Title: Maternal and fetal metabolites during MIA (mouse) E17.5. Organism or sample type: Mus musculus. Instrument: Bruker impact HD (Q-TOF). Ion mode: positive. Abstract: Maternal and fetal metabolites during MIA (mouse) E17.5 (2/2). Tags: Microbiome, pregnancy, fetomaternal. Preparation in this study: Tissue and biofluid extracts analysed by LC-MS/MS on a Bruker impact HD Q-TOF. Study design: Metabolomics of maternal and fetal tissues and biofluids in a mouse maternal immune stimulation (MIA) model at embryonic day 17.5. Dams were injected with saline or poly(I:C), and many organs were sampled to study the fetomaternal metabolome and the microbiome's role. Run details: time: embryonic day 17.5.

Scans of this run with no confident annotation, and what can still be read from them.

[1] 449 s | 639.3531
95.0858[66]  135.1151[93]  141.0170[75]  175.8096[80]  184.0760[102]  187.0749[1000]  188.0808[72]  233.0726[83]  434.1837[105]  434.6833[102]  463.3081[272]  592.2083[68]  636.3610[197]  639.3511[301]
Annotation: By mass alone: 95.0858 C7H11+.

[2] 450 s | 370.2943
85.0272[306] [C4H5O2+]  88.0374[61]  125.9867[38]  130.0489[46] [C5H8NO3+]  167.1045[38]  176.1163[38]  177.0273[38]  225.1122[54]  252.1284[81]  266.1034[37]  268.2624[328] [C17H34NO+]  311.2222[42]  329.7468[39]  370.2954[1000] [C21H40NO4+ (precursor)]
Annotation: Best ion formula, uncertain: C21H40NO4+.

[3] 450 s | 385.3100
81.0684[115]  119.0858[103] [C9H11+]  131.0854[121] [C10H11+]  135.1171[164] [C10H15+]  145.0977[126]  157.1007[164] [C12H13+]  159.1200[135]  161.1328[119]  201.1644[160]  226.2584[115]  349.2860[153] [C26H37+ (loss of 2 H2O)]  367.2969[1000] [C26H39O+ (loss of H2O)]  368.2996[330]  385.3077[584] [C26H41O2+ (precursor)]
Annotation: Best ion formula, uncertain: C26H41O2+.

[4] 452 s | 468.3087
124.9987[57] [C2H6O4P+]  184.0725[1000] [C5H15NO4P+]  185.0760[113]  201.1696[23]  240.1114[22]  268.9904[23]  307.1756[28]  335.8786[20]  395.3045[20]  466.2722[28]  466.3071[21]  468.3063[380] [C22H47NO7P+ (precursor)]
Annotation: The ion is C22H47NO7P+. Likely class: Glycerophospholipids. A better scan would help confirm this.

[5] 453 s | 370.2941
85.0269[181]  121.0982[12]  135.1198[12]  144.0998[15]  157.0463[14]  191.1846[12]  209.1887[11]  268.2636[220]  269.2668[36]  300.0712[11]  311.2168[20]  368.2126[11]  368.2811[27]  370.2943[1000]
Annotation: The ion is C21H40NO4+. A better scan would help confirm this.

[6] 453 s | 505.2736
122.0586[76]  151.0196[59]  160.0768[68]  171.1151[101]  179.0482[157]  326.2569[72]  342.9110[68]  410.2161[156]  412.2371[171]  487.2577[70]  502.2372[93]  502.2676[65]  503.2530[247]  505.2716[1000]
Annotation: By mass alone: 171.1151 C13H15+.

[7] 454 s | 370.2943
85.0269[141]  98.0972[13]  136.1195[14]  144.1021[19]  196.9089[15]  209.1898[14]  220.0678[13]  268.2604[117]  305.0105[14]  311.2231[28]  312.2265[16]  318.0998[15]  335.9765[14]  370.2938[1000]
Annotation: Best ion formula, uncertain: C21H40NO4+.

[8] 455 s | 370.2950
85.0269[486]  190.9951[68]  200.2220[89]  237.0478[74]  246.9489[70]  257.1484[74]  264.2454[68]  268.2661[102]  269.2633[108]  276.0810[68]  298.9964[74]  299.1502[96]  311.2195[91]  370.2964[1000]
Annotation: Mass differences fit C3H9N to 311.2195.

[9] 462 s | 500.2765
95.0867[112]  122.0135[109]  162.1037[105]  180.0975[115]  197.0540[105]  201.1619[178] [C15H21+]  216.0321[99]  286.2233[115]  359.2584[1000]  360.2451[112]  361.2728[118] [C23H37O3+]  370.1653[115]  462.2711[115]  472.0285[112]
Annotation: Best ion formula, uncertain: C25H43NO7P+. Likely class: Glycerophospholipids.

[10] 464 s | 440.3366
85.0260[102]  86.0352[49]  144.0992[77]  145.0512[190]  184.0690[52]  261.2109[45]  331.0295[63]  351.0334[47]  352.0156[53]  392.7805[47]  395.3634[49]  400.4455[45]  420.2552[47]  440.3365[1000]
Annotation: Best ion formula, uncertain: C25H46NO5+.

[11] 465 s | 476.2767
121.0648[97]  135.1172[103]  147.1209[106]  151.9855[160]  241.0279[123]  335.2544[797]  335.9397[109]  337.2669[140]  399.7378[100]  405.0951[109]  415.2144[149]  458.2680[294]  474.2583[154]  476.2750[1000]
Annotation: Best ion formula, uncertain: C23H43NO7P+.

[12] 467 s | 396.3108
85.0272[169] [C4H5O2+]  97.1018[18]  103.0384[15] [C4H7O3+]  115.0716[14]  123.1159[14] [C9H15+]  154.0518[15]  184.0431[17]  217.1896[20]  248.0005[21]  270.1666[21]  372.8924[14]  379.3179[18]  394.2238[15]  396.3099[1000] [C23H42NO4+ (precursor)]
Annotation: Best ion formula, uncertain: C23H42NO4+. Likely class: Fatty Acyls.

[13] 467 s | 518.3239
104.1065[172] [C5H14NO+]  124.9971[74]  146.9799[34]  166.0580[33]  184.0719[633] [C5H15NO4P+]  264.2640[45]  265.2746[34]  311.2610[41]  335.2599[52]  399.2515[36] [C25H35O4+]  479.2160[77]  501.2979[84]  516.3041[61]  518.3233[1000] [C26H49NO7P+ (precursor)]
Annotation: A weak lead: LPC 18:3, C26H48NO7P, [M+H]+.

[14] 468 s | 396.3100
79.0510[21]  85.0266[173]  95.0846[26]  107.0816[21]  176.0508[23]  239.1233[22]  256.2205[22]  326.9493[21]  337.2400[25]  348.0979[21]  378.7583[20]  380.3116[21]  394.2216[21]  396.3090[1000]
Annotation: Best ion formula, uncertain: C23H42NO4+.

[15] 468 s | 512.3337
86.0963[27] [C5H12N+]  104.1050[242]  105.1075[21]  124.9991[89] [C2H6O4P+]  165.0346[16]  166.0613[16] [C5H13NO3P+]  184.0726[383] [C5H15NO4P+]  185.0757[32]  187.1508[16]  258.1083[22] [C8H21NO6P+]  311.2585[20]  312.2734[16]  494.3192[46] [C24H49NO7P+ (loss of H2O)]  512.3320[1000] [C24H51NO8P+ (precursor)]
Annotation: Best ion formula, uncertain: C24H51NO8P+. A better scan would help confirm this.

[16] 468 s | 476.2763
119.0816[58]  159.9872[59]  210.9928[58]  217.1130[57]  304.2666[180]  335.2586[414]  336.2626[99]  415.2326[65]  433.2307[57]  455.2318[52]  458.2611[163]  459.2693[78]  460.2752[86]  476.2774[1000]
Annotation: The ion is C23H43NO7P+. A better scan would help confirm this.

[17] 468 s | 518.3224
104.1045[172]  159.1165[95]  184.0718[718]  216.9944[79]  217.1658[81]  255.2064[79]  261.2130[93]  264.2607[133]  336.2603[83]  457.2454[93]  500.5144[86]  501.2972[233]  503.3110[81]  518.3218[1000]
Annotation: A weak lead: LPC 18:3, C26H48NO7P, [M+H]+.

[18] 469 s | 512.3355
86.0971[16]  102.1264[12]  104.1064[173] [C5H14NO+]  105.1101[19]  106.0415[12]  124.9981[33]  166.0614[25] [C5H13NO3P+]  184.0725[488] [C5H15NO4P+]  185.0749[27]  192.9516[13]  199.0378[13]  494.3296[38]  509.3500[19]  512.3349[1000] [C24H51NO8P+ (precursor)]
Annotation: A weak lead: LPC 16:0;O, C24H50NO8P, [M+H]+.

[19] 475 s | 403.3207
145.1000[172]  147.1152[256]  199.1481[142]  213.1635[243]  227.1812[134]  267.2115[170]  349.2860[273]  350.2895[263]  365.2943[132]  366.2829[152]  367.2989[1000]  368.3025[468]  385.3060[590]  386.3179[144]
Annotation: The ion is C26H43O3+.

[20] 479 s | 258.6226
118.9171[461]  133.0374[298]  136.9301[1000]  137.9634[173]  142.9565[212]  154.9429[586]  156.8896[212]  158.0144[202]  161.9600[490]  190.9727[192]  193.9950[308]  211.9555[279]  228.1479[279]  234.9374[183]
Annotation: Reads as inorganic or metal-containing ion.

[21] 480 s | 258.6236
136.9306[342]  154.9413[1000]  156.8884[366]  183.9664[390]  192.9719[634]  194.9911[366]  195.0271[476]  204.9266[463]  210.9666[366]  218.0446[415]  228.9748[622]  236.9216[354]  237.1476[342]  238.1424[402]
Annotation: Reads as inorganic or metal-containing ion. A better scan would help confirm this.

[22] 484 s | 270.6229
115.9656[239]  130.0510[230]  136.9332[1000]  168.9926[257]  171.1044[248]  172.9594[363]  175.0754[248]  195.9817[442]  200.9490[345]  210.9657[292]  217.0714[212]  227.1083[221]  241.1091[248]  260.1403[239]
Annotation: Reads as inorganic or metal-containing ion. A better scan would help confirm this.

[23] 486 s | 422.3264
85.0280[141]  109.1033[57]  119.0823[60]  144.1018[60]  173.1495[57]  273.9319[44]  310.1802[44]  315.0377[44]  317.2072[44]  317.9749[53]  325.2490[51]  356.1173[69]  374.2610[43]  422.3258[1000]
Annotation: Best ion formula, uncertain: C25H44NO4+.

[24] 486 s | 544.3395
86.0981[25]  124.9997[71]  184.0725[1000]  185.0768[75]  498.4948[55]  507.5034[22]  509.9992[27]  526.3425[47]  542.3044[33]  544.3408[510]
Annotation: Formula candidates: C28H51NO7P+ (score 0.47, explains 44%); C26H52NNaO7P+ (score 0.16, explains 51%). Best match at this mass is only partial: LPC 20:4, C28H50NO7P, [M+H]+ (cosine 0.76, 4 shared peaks).

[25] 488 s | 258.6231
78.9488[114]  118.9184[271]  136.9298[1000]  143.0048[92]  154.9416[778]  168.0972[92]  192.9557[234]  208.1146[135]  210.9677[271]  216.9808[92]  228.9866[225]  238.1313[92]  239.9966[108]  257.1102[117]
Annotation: Reads as inorganic or metal-containing ion.

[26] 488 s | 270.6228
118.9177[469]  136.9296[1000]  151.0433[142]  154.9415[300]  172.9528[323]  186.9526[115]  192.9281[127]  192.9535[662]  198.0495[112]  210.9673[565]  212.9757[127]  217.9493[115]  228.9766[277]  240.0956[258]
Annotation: Reads as inorganic or metal-containing ion.

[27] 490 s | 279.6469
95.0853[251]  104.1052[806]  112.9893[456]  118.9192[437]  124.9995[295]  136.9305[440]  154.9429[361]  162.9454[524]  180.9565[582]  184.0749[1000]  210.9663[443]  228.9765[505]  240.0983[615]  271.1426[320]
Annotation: Unassigned.

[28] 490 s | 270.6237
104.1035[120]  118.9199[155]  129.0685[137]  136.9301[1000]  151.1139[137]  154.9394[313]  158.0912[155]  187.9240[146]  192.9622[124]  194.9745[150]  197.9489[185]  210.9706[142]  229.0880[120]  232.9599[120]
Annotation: Reads as inorganic or metal-containing ion.

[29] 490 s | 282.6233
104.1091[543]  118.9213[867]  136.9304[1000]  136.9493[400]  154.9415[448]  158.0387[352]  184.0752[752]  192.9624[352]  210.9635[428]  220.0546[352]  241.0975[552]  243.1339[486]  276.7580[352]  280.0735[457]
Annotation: No confident match or formula.
